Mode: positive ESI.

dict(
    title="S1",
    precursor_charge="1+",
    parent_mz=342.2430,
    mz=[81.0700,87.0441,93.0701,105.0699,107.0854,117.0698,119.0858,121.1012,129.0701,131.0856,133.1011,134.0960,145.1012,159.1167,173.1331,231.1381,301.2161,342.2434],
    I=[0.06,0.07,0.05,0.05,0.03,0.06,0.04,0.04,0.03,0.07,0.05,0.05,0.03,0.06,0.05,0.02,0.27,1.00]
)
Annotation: Tentative composition C22H32NO2+. (p = 0.82). Eluted at 4.3 min.
Fragment ions: 342.2434: precursor; 301.2161: C20H29O2+ (C2H3N lost); 231.1381: C15H19O2+; 173.1331: C13H17+; 159.1167: C12H15+; 145.1012: C11H13+; 134.0960: C9H12N+; 133.1011: C10H13+; 131.0856: C10H11+; 129.0701: C10H9+; 121.1012: C9H13+; 119.0858: C9H11+; 117.0698: C9H9+; 107.0854: C8H11+; 105.0699: C8H9+; 93.0701: C7H9+; 87.0441: C4H7O2+; 81.0700: C6H9+

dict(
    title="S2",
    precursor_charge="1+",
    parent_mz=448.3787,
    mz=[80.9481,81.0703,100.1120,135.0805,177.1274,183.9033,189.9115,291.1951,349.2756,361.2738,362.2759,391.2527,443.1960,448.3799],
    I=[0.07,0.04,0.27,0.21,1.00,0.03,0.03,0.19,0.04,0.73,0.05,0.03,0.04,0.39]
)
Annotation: Tentative composition C28H50NO3+. This ion alone may not settle the call. (p = 0.56). Eluted at 4.3 min.
Fragment ions: 448.3799: precursor; 361.2738: C23H37O3+ (C5H13N lost); 349.2756: C22H37O3+ (C6H13N lost); 291.1951: C18H27O3+; 177.1274: C12H17O+; 135.0805: C9H11O+; 100.1120: C6H14N+

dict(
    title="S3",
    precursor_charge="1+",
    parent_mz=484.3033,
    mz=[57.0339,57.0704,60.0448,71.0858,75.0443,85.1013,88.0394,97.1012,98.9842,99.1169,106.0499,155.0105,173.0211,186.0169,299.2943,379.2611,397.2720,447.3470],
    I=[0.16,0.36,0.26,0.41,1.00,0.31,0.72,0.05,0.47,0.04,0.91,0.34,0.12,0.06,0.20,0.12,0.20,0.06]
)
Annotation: Likely the lipid LPS O-16:0 (C22H46NO8P, [M+H]+). (p = 0.71). Eluted at 4.3 min.
Fragment ions: 397.2720: C19H42O6P+ (C3H5NO2 lost); 379.2611: C19H40O5P+; 299.2943: C19H39O2+; 186.0169: C3H9NO6P+; 173.0211: C3H10O6P+; 155.0105: C3H8O5P+; 106.0499: C3H8NO3+; 99.1169: C7H15+; 98.9842: H4O4P+; 97.1012: C7H13+; 88.0394: C3H6NO2+; 85.1013: C6H13+; 75.0443: C3H7O2+; 71.0858: C5H11+; 60.0448: C2H6NO+; 57.0704: C4H9+; 57.0339: C3H5O+

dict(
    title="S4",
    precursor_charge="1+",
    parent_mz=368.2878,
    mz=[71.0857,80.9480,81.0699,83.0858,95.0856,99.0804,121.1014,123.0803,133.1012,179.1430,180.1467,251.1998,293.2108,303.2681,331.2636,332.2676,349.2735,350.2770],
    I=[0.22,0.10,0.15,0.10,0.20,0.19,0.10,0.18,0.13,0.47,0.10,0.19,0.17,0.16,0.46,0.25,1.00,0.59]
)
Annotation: Tentative composition C22H39O4+. The selected precursor is its M+1 isotope peak. (p = 0.51). Eluted at 4.4 min.

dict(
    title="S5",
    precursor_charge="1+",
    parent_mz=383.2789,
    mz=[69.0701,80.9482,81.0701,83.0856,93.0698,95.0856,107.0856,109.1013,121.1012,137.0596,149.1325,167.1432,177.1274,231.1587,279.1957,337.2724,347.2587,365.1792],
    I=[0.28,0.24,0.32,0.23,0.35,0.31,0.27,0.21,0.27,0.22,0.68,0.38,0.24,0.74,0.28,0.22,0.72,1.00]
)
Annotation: Tentative composition C22H39O5+. (p = 0.53). Eluted at 4.5 min.
Fragment ions: 347.2587: C22H35O3+ (2 H2O lost); 337.2724: C21H37O3+ (CH2O2 lost); 279.1957: C17H27O3+; 231.1587: C12H23O4+; 177.1274: C12H17O+; 167.1432: C11H19O+; 149.1325: C11H17+; 137.0596: C8H9O2+; 121.1012: C9H13+; 109.1013: C8H13+; 107.0856: C8H11+; 95.0856: C7H11+; 93.0698: C7H9+; 83.0856: C6H11+; 81.0701: C6H9+; 69.0701: C5H9+

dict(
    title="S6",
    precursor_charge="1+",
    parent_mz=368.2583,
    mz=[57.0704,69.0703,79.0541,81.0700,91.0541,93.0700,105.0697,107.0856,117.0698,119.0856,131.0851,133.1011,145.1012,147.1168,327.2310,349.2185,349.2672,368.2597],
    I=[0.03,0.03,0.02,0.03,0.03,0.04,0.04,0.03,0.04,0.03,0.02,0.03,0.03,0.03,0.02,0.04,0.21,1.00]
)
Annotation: Tentative composition C24H34NO2+. This scan alone may not settle the call. (p = 0.89). Eluted at 4.5 min.
Fragment ions: 368.2597: precursor; 327.2310: C22H31O2+ (C2H3N lost); 147.1168: C11H15+; 145.1012: C11H13+; 133.1011: C10H13+; 131.0851: C10H11+; 119.0856: C9H11+; 117.0698: C9H9+; 107.0856: C8H11+; 105.0697: C8H9+; 93.0700: C7H9+; 91.0541: C7H7+; 81.0700: C6H9+; 79.0541: C6H7+; 69.0703: C5H9+; 57.0704: C4H9+

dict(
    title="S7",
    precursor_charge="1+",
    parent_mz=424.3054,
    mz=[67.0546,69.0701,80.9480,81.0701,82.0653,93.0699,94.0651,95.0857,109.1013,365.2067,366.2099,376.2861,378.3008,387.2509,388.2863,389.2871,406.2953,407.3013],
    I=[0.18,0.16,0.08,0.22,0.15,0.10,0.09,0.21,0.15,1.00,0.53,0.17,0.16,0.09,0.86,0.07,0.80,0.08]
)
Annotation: Ion formula C24H42NO5+; adduct and structure open. (p = 0.97). Eluted at 4.5 min.
Fragment ions: 406.2953: C24H40NO4+ (H2O lost); 388.2863: C24H38NO3+ (2 H2O lost); 378.3008: C23H40NO3+ (CH2O2 lost); 376.2861: C23H38NO3+ (CH4O2 lost); 109.1013: C8H13+; 95.0857: C7H11+; 94.0651: C6H8N+; 93.0699: C7H9+; 82.0653: C5H8N+; 81.0701: C6H9+; 69.0701: C5H9+; 67.0546: C5H7+

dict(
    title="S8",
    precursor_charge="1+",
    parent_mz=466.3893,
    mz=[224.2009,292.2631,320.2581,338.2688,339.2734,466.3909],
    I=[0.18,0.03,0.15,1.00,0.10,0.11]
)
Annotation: Tentative composition C28H52NO4+. (p = 0.80). Eluted at 4.7 min.
Fragment ions: 466.3909: precursor; 338.2688: C20H36NO3+; 320.2581: C20H34NO2+; 224.2009: C14H26NO+

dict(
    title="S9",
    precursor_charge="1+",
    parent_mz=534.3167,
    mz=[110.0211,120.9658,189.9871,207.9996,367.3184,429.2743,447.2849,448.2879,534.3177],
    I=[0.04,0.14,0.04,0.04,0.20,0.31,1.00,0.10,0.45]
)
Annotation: Likely the lipid LPS O-18:0 (C24H50NO8P, [M+Na]+). (p = 0.78). Eluted at 4.8 min.
Fragment ions: 534.3177: precursor; 367.3184: C21H44NaO3+; 189.9871: C3H6NNaO5P+

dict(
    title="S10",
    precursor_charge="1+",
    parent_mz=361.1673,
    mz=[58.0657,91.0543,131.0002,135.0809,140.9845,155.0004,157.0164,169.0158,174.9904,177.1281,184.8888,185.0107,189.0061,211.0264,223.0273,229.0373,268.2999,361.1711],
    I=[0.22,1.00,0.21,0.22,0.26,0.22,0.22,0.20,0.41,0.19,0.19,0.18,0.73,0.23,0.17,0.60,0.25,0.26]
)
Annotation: Small ions: 135.0809 C9H11O+, 91.0543 C7H7+, 58.0657 C3H8N+. No confident formula. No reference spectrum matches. Eluted at 5.4 min.

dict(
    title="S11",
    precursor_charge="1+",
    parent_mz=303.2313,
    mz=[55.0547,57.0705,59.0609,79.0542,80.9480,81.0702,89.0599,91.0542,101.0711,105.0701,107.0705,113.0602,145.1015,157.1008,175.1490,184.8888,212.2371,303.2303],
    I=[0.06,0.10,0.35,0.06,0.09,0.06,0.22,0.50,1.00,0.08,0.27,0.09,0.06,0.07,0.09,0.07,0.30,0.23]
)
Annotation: Tentative composition C20H31O2+. Much of the strong signal is not assigned to this ion. Eluted at 5.5 min.

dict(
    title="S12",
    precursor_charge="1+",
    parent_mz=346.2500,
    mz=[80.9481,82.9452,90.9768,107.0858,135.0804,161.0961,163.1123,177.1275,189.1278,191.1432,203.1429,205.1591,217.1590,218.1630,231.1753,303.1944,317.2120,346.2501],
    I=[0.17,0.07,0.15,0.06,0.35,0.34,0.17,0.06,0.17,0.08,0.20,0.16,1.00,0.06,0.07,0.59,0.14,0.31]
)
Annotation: Small ions: 163.1123 C11H15O+, 107.0858 C8H11+. No confident formula. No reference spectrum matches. Eluted at 5.6 min.

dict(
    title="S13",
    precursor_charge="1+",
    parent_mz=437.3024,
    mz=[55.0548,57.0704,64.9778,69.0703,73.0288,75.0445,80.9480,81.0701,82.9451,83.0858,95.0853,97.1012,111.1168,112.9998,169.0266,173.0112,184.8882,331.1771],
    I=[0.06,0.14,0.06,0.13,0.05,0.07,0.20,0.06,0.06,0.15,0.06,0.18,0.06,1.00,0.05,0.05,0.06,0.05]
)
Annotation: Ion C22H46O6P+, likely [M+H]+ of C22H45O6P; structure open. (p = 0.79). Eluted at 5.6 min.
Fragment ions: 169.0266: C4H10O5P+; 112.9998: CH6O4P+; 111.1168: C8H15+; 97.1012: C7H13+; 95.0853: C7H11+; 83.0858: C6H11+; 81.0701: C6H9+; 75.0445: C3H7O2+; 73.0288: C3H5O2+; 69.0703: C5H9+; 57.0704: C4H9+; 55.0548: C4H7+
Candidates for C22H45O6P [M+H]+, with the chance of each: CCCCCCCCC=CCCCCCCCCOCC(O)COP(=O)(O)OC (in silico) (0.18); other (0.82)

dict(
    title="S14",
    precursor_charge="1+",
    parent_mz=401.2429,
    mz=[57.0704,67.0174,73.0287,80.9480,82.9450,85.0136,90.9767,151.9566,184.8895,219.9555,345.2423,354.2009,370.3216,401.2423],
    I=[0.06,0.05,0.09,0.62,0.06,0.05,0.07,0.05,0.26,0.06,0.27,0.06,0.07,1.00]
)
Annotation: Small ions: 73.0287 C3H5O2+, 57.0704 C4H9+. No confident formula. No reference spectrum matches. Eluted at 5.7 min.

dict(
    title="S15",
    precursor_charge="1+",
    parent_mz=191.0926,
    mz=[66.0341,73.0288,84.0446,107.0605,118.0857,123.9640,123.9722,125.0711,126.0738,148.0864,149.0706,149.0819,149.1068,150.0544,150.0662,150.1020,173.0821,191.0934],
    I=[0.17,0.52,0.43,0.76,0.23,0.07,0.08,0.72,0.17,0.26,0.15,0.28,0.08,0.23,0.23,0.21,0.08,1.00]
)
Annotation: Tentative composition C9H11N4O+. (p = 0.82). Eluted at 5.9 min.
Fragment ions: 191.0934: precursor; 173.0821: C9H9N4+ (H2O lost); 150.0662: C7H8N3O+ (C2H3N lost); 150.0544: C6H6N4O+•; 149.0819: C7H9N4+ (C2H2O lost); 149.0706: C8H9N2O+ (CH2N2 lost); 148.0864: C8H10N3+ (HNCO lost); 125.0711: C6H9N2O+ (C3H2N2 lost); 107.0605: C6H7N2+ (C3H4N2O lost); 84.0446: C4H6NO+; 66.0341: C4H4N+

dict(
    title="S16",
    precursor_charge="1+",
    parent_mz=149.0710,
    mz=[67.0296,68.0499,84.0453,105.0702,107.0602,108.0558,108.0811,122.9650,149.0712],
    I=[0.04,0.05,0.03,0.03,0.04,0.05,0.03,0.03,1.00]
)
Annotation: Tentative composition C8H9N2O+. (p = 0.84). Eluted at 6.8 min.
Fragment ions: 149.0712: precursor; 107.0602: C6H7N2+ (C2H2O lost); 84.0453: C4H6NO+ (C4H3N lost); 68.0499: C4H6N+ (C4H3NO lost); 67.0296: C3H3N2+ (C5H6O lost)

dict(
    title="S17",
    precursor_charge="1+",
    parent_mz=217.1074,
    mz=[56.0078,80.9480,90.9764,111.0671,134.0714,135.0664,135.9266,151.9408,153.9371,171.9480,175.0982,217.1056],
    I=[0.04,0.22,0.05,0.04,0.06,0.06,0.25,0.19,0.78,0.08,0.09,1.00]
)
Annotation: Reads as inorganic or metal-containing ion. (p = 0.80). Eluted at 7.0 min.

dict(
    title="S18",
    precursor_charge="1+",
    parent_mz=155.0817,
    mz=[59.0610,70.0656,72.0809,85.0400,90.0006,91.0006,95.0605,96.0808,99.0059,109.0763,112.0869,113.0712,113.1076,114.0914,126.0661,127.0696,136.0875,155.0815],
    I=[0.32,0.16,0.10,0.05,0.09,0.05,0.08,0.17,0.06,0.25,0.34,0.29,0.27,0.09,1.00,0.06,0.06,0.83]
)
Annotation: Ion C7H11N2O2+, likely [M+H]+ of C7H10N2O2; structure open. Eluted at 7.1 min.

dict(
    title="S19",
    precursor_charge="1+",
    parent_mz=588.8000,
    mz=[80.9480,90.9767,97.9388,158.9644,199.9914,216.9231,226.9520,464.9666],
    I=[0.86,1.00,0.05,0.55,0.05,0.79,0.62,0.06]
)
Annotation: Reads as inorganic or metal-containing ion. (p = 0.80). Eluted at 8.2 min.

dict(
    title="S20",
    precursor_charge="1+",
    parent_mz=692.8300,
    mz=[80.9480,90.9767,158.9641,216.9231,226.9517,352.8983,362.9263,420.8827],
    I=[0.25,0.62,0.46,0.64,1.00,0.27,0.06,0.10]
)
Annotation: Reads as inorganic or metal-containing ion. (p = 0.80). Eluted at 8.2 min.

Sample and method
Source given for the study: environmental samples
Instrument: Q Exactive
Preparation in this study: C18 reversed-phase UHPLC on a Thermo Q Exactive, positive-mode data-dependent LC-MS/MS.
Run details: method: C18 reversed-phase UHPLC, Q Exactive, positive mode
Title: EMP 500 Metabolomics
